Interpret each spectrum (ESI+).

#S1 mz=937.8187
[937.822, 999] [precursor] [683.596, 17] [682.584, 26] [681.581, 59] [C43H78NaO4+] [661.613, 13]
[660.602, 20] [659.599, 45] [C43H79O4+] [656.570, 31] [655.565, 86] [654.552, 17]
[653.549, 44] [C41H74NaO4+] [634.587, 31] [633.583, 82] [C41H77O4+] [632.571, 13] [631.567, 36] [C41H75O4+]
[628.538, 22] [627.534, 57] [606.556, 19] [605.552, 52] [C39H73O4+] [600.506, 14]
[599.503, 45] [578.525, 16] [577.521, 41] [C37H69O4+] [571.471, 26] [549.489, 24] [C35H65O4+]
[265.253, 12] [C18H33O+] [109.101, 13] [C8H13+] [95.086, 16] [C7H11+]
Result: Ion C59H110NaO6+, likely [M+Na]+ of C59H110O6; structure open. Class: Glycerolipids. (p = 0.89). Eluted at 29.4 min.

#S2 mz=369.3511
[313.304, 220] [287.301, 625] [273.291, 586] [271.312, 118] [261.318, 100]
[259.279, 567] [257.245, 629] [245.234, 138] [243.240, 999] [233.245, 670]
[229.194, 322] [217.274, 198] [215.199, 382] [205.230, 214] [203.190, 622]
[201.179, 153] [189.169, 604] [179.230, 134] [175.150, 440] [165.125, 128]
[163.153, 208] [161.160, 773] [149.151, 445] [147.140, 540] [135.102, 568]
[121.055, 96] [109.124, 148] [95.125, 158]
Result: The ion is C27H45+. A better scan would help confirm this. Much of the strong signal is not assigned to this ion. Eluted at 29.5 min.

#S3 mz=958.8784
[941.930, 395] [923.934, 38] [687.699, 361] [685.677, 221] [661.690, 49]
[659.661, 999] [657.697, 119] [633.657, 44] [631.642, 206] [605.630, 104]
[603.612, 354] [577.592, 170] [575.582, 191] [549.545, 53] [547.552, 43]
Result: Tentative composition C61H116NO6+. Eluted at 29.5 min.

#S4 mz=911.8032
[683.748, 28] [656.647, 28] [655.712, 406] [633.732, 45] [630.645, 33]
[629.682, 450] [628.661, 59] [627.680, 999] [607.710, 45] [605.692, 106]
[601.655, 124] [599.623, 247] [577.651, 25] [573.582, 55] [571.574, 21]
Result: Ion C57H108NaO6+, likely [M+Na]+ of C57H108O6; structure open. Class: Glycerolipids. A better scan would help confirm this. (p = 0.81). Eluted at 29.6 min.

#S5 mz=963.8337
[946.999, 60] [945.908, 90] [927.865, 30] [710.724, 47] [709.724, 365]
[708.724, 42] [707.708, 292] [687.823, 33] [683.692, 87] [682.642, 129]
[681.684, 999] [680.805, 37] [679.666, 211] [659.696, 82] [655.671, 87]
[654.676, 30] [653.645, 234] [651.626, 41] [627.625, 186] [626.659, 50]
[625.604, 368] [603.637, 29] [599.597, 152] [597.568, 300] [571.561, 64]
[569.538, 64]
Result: Tentative composition C61H112NaO6+. A better scan would help confirm this. Eluted at 29.6 min.

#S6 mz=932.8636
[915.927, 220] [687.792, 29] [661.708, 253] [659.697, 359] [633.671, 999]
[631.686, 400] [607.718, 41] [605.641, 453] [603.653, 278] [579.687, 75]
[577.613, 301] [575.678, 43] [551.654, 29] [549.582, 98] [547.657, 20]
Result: The ion is C59H114NO6+. A better scan would help confirm this. Eluted at 29.6 min.

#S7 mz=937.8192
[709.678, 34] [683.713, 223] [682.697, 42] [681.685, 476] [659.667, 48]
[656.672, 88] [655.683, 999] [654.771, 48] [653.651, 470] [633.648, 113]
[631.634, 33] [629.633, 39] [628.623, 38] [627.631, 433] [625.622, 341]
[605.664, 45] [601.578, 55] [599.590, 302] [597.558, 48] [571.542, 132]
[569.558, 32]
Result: Tentative composition C59H110NaO6+. A better scan would help confirm this. Eluted at 29.6 min.

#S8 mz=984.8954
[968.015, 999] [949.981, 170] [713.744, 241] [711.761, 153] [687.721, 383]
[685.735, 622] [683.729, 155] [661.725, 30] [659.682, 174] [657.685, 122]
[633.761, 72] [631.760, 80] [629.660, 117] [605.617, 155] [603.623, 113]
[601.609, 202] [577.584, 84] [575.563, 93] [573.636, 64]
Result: Tentative composition C63H118NO6+. Eluted at 29.7 min.

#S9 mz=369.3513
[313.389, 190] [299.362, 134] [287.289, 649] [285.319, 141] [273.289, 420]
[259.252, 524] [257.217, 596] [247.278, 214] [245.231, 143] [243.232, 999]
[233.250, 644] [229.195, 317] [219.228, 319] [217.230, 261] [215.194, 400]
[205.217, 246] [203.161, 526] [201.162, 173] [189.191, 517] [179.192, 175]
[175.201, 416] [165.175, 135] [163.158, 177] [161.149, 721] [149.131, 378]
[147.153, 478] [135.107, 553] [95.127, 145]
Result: The ion is C27H45+. A better scan would help confirm this. Much of the strong signal is not assigned to this ion. Eluted at 29.7 min.

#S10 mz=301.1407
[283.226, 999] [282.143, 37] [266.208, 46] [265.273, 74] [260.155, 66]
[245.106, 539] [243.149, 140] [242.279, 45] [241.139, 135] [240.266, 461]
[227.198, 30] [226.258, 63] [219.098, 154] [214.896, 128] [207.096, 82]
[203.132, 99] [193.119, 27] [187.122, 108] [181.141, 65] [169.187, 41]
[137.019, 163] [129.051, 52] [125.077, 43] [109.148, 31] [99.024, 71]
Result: Tentative composition C16H22NaO4+. A better scan would help confirm this. Eluted at 29.7 min.

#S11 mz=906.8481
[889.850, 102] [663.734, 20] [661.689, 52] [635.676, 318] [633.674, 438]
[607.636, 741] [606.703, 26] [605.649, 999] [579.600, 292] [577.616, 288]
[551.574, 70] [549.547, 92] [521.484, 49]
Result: Tentative composition C57H112NO6+. Eluted at 29.7 min.

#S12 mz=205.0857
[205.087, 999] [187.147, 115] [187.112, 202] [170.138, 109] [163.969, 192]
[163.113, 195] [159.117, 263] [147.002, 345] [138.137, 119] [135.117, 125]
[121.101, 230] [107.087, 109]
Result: Tentative composition C12H13O3+. A better scan would help confirm this. Eluted at 29.7 min.

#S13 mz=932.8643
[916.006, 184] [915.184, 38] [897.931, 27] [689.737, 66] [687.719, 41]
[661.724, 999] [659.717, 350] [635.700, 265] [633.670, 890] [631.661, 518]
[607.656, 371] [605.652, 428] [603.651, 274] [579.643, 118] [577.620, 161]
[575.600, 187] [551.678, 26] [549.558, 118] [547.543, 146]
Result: Tentative composition C59H114NO6+. Eluted at 29.8 min.

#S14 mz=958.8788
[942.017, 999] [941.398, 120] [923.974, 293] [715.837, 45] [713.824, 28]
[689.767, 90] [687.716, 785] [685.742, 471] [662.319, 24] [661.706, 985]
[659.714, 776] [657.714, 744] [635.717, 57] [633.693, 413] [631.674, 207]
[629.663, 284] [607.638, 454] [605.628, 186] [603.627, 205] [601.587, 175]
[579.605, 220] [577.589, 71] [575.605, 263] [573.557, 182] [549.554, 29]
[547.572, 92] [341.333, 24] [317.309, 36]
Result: Tentative composition C61H116NO6+. Eluted at 29.8 min.

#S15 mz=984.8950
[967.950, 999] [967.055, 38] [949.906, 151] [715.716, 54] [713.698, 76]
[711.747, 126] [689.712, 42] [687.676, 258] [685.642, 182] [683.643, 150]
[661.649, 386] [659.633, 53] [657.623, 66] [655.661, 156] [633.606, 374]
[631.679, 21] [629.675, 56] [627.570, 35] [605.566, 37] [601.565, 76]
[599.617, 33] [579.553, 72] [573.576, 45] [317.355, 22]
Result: Tentative composition C63H118NO6+. Eluted at 29.9 min.

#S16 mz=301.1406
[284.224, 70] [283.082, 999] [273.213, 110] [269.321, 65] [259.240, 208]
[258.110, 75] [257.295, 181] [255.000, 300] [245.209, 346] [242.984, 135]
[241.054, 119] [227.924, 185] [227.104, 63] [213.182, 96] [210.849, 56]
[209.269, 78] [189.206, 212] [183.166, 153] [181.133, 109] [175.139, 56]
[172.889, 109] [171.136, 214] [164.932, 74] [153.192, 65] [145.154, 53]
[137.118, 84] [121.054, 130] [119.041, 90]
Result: Tentative composition C16H22NaO4+. A better scan would help confirm this. Eluted at 29.9 min.

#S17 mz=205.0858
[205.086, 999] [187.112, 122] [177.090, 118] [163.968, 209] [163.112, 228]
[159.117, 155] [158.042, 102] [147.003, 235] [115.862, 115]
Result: Tentative composition C12H13O3+. A better scan would help confirm this. Eluted at 29.9 min.

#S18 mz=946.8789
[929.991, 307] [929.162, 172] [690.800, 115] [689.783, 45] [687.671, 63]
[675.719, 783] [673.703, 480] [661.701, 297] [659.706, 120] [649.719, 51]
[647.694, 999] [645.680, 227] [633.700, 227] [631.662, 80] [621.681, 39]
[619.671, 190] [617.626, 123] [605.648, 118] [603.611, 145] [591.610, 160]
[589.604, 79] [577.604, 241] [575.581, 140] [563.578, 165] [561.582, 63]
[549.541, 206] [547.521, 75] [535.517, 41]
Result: Tentative composition C60H116NO6+. Eluted at 30.0 min.

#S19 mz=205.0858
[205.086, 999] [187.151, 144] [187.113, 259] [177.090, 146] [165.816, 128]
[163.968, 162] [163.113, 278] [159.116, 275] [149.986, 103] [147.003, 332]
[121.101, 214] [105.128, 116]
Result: Tentative composition C12H13O3+. A better scan would help confirm this. Eluted at 30.0 min.

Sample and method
Source: Homo sapiens
Acquired on: LTQ Orbitrap Velos
This injection: extract: chloroform/methanol lipid phase (MPLEx); material: hepatocarcinoma cell line cells; method: lipidomics LC-MS/MS positive mode, LTQ Orbitrap Velos; time: 24 h; treatment: Ebola virus infection
Study: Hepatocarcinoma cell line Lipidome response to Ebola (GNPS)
Tags: omics, lipidomics, Ebola
MassIVE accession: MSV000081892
